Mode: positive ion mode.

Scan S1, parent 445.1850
1) 173.096=47 [C12H13O+]
2) 251.107=45 [C17H15O2+ (loss of C7H14O6)]
3) 253.123=47 [C17H17O2+ (loss of C7H12O6)]
4) 293.154=52 [C20H21O2+ (loss of C4H8O6)]
5) 297.113=53 [C18H17O4+ (loss of C6H12O4)]
6) 307.133=63 [C20H19O3+ (loss of C4H10O5)]
7) 311.128=56 [C19H19O4+ (loss of C5H10O4)]
8) 325.108=47 [C19H17O5+ (loss of C5H12O3)]
9) 325.142=65
10) 339.123=60 [C20H19O5+ (loss of C4H10O3)]
11) 339.159=73
12) 353.139=52 [C21H21O5+ (loss of C3H8O3)]
13) 367.154=68 [C22H23O5+ (loss of C2H6O3)]
14) 371.150=47 [C21H23O6+ (loss of C3H6O2)]
15) 385.129=60 [C21H21O7+ (loss of C3H8O)]
16) 385.166=82 [C22H25O6+ (loss of C2H4O2)]
17) 399.180=59 [C23H27O6+ (loss of CH2O2)]
18) 413.161=67 [C23H25O7+ (loss of CH4O)]
19) 427.139=61
20) 427.176=104 [C24H27O7+ (loss of H2O)]
21) 427.212=70
22) 445.185=1000 [C24H29O8+ (precursor)]
-> Best ion formula, uncertain: C24H29O8+. Observed at 517 s.

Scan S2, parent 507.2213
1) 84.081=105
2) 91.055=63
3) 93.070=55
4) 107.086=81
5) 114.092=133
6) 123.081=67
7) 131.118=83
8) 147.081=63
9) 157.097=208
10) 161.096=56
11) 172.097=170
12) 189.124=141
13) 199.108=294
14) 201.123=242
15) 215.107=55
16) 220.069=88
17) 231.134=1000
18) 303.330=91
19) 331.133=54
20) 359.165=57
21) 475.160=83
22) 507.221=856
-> Fragments with one fitting formula: 123.081 C8H11O+, 114.092 C6H12NO+, 107.086 C8H11+, 93.070 C7H9+, 91.055 C7H7+, 84.081 C5H10N+. Observed at 532 s.

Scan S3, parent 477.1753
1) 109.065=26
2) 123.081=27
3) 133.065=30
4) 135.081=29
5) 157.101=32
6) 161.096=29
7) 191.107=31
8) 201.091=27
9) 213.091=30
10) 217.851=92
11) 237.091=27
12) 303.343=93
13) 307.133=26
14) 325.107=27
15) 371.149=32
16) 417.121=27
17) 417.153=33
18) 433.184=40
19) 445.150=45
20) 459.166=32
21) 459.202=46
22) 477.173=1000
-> Losses from the precursor: H2O to 459.166, CH4O to 445.150. Fragments with one fitting formula: 157.101 C12H13+, 135.081 C9H11O+, 123.081 C8H11O+, 109.065 C7H9O+. Observed at 533 s.

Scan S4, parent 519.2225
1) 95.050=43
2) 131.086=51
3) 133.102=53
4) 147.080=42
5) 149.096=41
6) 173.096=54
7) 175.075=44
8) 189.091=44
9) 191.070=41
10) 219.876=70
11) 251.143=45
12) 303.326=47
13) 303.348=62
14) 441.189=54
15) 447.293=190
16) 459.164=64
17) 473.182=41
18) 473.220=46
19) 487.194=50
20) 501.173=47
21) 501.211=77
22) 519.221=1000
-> Losses from the precursor: C2H6O to 473.182. Fragments with one fitting formula: 149.096 C10H13O+, 133.102 C10H13+, 131.086 C10H11+, 95.050 C6H7O+. Observed at 567 s.

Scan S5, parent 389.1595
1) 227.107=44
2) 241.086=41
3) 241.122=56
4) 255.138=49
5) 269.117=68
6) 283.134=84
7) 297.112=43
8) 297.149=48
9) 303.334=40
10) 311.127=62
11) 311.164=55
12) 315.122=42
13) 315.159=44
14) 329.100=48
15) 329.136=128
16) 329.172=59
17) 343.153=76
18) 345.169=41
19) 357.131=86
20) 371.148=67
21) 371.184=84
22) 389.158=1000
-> Losses from the precursor: C6H10O5 to 227.107. Observed at 572 s.

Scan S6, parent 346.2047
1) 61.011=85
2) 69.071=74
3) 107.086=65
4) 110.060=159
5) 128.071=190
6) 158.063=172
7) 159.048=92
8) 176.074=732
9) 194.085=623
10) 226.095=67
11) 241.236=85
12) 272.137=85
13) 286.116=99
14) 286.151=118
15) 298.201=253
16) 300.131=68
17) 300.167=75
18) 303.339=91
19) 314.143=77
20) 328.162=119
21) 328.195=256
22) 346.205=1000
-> Losses from the precursor: H2O to 328.195, CH4S to 298.201. Candidate ion formulas, none certain: C17H32NO4S+ 0.89. Top candidate: [M+H]+ of C17H31NO4S. Assuming C17H32NO4S+: fragment formulas: 328.195 C17H30NO3S+, 298.201 C16H28NO4+, 194.085 C7H16NO3S+, 176.074 C7H14NO2S+, 159.048 C7H11O2S+, 158.063 C7H12NOS+, 128.071 C6H10NO2+, 110.060 C6H8NO+, 107.086 C8H11+, 69.071 C5H9+, 61.011 C2H5S+. Observed at 587 s.

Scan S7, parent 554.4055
1) 95.086=61 [C7H11+]
2) 102.056=22 [C4H8NO2+]
3) 133.101=27 [C10H13+]
4) 138.092=30 [C8H12NO+]
5) 147.117=32 [C11H15+]
6) 156.102=142 [C8H14NO2+]
7) 196.134=26 [C11H18NO2+]
8) 218.992=22
9) 219.005=34
10) 238.180=65 [C14H24NO2+]
11) 284.222=31 [C16H30NO3+]
12) 294.208=60 [C17H28NO3+]
13) 303.326=22
14) 303.347=33
15) 312.217=159 [C17H30NO4+]
16) 444.347=88 [C28H46NO3+ (loss of C3H10O4)]
17) 462.359=80 [C28H48NO4+ (loss of C3H8O3)]
18) 480.369=64 [C28H50NO5+ (loss of C3H6O2)]
19) 500.374=71 [C31H50NO4+ (loss of 3 H2O)]
20) 518.384=217
21) 536.394=236
22) 554.405=1000 [C31H56NO7+ (precursor)]
-> Composition C31H56NO7+; not identified further. Observed at 595 s.

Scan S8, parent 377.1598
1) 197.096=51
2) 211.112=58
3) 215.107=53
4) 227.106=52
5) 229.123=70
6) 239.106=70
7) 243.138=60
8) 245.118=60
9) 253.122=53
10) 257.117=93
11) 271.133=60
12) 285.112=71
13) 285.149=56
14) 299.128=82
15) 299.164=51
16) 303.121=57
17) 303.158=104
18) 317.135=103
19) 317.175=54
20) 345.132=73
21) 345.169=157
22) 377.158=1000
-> Losses from the precursor: C5H8O4 to 245.118, C6H10O5 to 215.107, C6H12O6 to 197.096. Observed at 595 s.

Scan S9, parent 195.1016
1) 93.070=33 [C7H9+ (loss of C4H6O3)]
2) 107.086=65 [C8H11+ (loss of C3H4O3)]
3) 111.044=19 [C6H7O2+ (loss of C5H8O)]
4) 121.065=33 [C8H9O+ (loss of C3H6O2)]
5) 121.102=54 [C9H13+ (loss of C2H2O3)]
6) 131.086=100 [C10H11+ (loss of CH2O2 + H2O)]
7) 135.044=30 [C8H7O2+ (loss of C3H8O)]
8) 135.081=126 [C9H11O+ (loss of C2H4O2)]
9) 135.117=27
10) 149.096=118 [C10H13O+ (loss of CH2O2)]
11) 152.062=21
12) 153.055=20 [C8H9O3+ (loss of C3H6)]
13) 153.070=24
14) 153.091=35 [C9H13O2+ (loss of C2H2O)]
15) 159.117=20
16) 163.075=45 [C10H11O2+ (loss of CH4O)]
17) 165.070=83
18) 167.086=163
19) 167.107=32 [C10H15O2+ (loss of CO)]
20) 177.091=84 [C11H13O2+ (loss of H2O)]
21) 180.094=116
22) 195.102=1000 [C11H15O3+ (precursor)]
-> Composition C11H15O3+; not identified further. Observed at 597 s.

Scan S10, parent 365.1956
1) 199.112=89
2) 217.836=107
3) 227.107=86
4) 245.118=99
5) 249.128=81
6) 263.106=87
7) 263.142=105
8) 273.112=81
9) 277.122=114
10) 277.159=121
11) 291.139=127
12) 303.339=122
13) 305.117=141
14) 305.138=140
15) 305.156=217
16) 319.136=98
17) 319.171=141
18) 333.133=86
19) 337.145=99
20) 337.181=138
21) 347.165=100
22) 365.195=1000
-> Reads as metal adduct ion. Observed at 612 s.

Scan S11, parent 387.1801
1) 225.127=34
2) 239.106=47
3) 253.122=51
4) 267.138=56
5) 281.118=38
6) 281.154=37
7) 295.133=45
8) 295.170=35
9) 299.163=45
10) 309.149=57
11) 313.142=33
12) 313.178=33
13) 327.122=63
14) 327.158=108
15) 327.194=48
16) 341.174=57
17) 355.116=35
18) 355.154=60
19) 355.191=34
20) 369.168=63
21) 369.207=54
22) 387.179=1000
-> Losses from the precursor: C6H10O5 to 225.127. Observed at 632 s.

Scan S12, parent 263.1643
1) 147.080=45 [C10H11O+ (loss of C6H12O2)]
2) 149.060=55 [C9H9O2+ (loss of C7H14O)]
3) 157.101=45 [C12H13+ (loss of C4H10O3)]
4) 161.096=52 [C11H13O+ (loss of C5H10O2)]
5) 175.076=38 [C11H11O2+ (loss of C5H12O)]
6) 175.112=47 [C12H15O+ (loss of C4H8O2)]
7) 189.091=65 [C12H13O2+ (loss of C4H10O)]
8) 189.127=55 [C13H17O+ (loss of C3H6O2)]
9) 203.071=44
10) 203.107=102 [C13H15O2+ (loss of C3H8O)]
11) 203.143=60 [C14H19O+ (loss of C2H4O2)]
12) 207.102=47 [C12H15O3+ (loss of C4H8)]
13) 207.117=48
14) 221.133=62
15) 231.102=43
16) 231.138=38 [C15H19O2+ (loss of CH4O)]
17) 235.112=80
18) 235.148=63
19) 245.133=37
20) 245.154=89 [C16H21O2+ (loss of H2O)]
21) 248.119=59
22) 263.164=1000 [C16H23O3+ (precursor)]
-> C16H23O3+; most likely C16H22O3 as [M+H]+. No structure assigned. Observed at 656 s.

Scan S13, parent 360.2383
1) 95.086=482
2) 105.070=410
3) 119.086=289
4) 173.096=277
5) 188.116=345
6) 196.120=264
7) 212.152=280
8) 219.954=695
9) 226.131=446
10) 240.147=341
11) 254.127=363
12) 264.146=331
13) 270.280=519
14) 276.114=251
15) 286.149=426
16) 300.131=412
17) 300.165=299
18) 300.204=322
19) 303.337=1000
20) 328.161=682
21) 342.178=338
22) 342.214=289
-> Best ion formula, uncertain: C18H34NO6+. This spectrum alone may not be enough to confirm it. Observed at 670 s.

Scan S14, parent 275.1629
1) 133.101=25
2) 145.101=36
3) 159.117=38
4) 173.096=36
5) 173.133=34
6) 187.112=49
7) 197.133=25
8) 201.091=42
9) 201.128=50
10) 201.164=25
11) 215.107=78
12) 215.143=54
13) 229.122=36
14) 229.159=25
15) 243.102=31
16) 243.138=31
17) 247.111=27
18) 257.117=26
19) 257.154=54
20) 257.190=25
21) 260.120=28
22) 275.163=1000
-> Losses from the precursor: H2O to 257.154, CH4O to 243.138, C2H6O to 229.122, C2H4O2 to 215.143. Fragments with one fitting formula: 173.133 C13H17+, 159.117 C12H15+, 145.101 C11H13+, 133.101 C10H13+. Observed at 679 s.

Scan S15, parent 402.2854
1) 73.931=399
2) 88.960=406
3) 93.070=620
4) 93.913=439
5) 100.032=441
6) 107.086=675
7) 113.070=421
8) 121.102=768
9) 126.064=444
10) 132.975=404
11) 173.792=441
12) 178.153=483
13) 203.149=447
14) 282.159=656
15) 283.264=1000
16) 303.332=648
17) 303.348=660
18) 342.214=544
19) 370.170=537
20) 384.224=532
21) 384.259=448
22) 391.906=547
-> Best ion formula, uncertain: C21H40NO6+. Observed at 712 s.

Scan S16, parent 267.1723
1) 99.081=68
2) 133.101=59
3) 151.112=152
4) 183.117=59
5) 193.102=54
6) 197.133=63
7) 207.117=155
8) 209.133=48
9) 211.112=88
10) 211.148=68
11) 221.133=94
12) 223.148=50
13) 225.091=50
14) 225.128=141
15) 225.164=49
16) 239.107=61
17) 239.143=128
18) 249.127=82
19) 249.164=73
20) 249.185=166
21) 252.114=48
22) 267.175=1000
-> Losses from the precursor: C2H4 to 239.143. Fragments with one fitting formula: 133.101 C10H13+, 99.081 C6H11O+. Observed at 712 s.

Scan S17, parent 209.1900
1) 69.071=25 [C5H9+ (loss of C9H16O)]
2) 81.071=21 [C6H9+ (loss of C8H16O)]
3) 83.050=39 [C5H7O+ (loss of C9H18)]
4) 93.071=22 [C7H9+ (loss of C7H16O)]
5) 95.086=59 [C7H11+ (loss of C7H14O)]
6) 97.065=41 [C6H9O+ (loss of C8H16)]
7) 107.086=32 [C8H11+ (loss of C6H14O)]
8) 109.102=30 [C8H13+ (loss of C6H12O)]
9) 111.081=63 [C7H11O+ (loss of C7H14)]
10) 121.102=35 [C9H13+ (loss of C5H12O)]
11) 125.096=60 [C8H13O+ (loss of C6H12)]
12) 135.117=50 [C10H15+ (loss of C4H10O)]
13) 139.112=26 [C9H15O+ (loss of C5H10)]
14) 149.133=23 [C11H17+ (loss of C3H8O)]
15) 153.128=81 [C10H17O+ (loss of C4H8)]
16) 167.086=30
17) 167.143=109 [C11H19O+ (loss of C3H6)]
18) 179.086=29
19) 181.101=53
20) 191.180=31 [C14H23+ (loss of H2O)]
21) 194.109=65
22) 209.190=1000 [C14H25O+ (precursor)]
-> Composition C14H25O+; not identified further. Observed at 730 s.
Chance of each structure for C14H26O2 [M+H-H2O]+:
  2,4,7,9-Tetramethyl-5-decyne-4,7-diol, CC(C)CC(C)(O)C#CC(C)(O)CC(C)C 30%
  not listed 70%

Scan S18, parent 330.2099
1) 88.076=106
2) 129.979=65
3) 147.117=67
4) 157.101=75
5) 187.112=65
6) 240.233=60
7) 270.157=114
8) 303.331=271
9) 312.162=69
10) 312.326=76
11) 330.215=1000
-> Fragments with one fitting formula: 88.076 C4H10NO+. Observed at 737 s.

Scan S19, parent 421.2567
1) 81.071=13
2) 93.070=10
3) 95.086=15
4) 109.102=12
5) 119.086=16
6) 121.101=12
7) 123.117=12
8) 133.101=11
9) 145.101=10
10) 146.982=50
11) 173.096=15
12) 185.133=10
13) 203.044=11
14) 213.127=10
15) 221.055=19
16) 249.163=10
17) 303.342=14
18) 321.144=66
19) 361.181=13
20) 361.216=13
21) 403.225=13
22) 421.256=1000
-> Fragments with one fitting formula: 145.101 C11H13+, 133.101 C10H13+, 123.117 C9H15+, 121.101 C9H13+, 119.086 C9H11+, 109.102 C8H13+, 95.086 C7H11+, 93.070 C7H9+, 81.071 C6H9+. Observed at 740 s.

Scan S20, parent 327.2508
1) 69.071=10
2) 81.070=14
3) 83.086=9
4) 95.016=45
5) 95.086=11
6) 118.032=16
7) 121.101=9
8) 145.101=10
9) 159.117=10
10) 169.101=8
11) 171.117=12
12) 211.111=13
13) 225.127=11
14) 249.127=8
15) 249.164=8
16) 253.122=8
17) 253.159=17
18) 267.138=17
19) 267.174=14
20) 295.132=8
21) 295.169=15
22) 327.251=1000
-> Fragments with one fitting formula: 121.101 C9H13+, 95.086 C7H11+, 83.086 C6H11+, 81.070 C6H9+, 69.071 C5H9+. Observed at 751 s.

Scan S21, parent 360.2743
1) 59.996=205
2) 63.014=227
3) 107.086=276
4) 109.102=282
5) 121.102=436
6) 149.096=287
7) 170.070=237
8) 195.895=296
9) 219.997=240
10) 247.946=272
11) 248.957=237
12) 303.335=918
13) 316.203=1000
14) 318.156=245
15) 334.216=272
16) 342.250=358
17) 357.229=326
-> Fragments with one fitting formula: 121.102 C9H13+, 109.102 C8H13+, 107.086 C8H11+. Observed at 754 s.

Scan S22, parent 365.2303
1) 69.071=12 [C5H9+]
2) 81.071=12 [C6H9+]
3) 95.086=17 [C7H11+]
4) 107.086=15 [C8H11+]
5) 109.102=16 [C8H13+]
6) 119.086=13 [C9H11+]
7) 133.101=18 [C10H13+]
8) 159.117=12 [C12H15+]
9) 171.117=14 [C13H15+ (loss of C6H19NaO5)]
10) 199.112=13 [C14H15O+ (loss of C5H19NaO4)]
11) 220.026=15
12) 221.132=12
13) 235.148=12
14) 263.179=13
15) 291.137=14
16) 291.174=21
17) 303.338=25
18) 305.153=16
19) 305.190=25
20) 323.201=14
21) 347.200=22
22) 365.230=1000 [C19H34NaO5+ (precursor)]
-> Best ion formula, uncertain: C19H34NaO5+. This ion alone may not settle the call. Observed at 758 s.

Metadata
Listed for the study as a whole: Synechococcus, environmental samples
Mass spectrometer: Orbitrap QExactive HF
Preparation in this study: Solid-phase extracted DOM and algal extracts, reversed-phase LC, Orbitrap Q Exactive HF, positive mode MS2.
Material: marine DOM
Data set: DOM Interlab-LCMS 2021 - lab15
Accession: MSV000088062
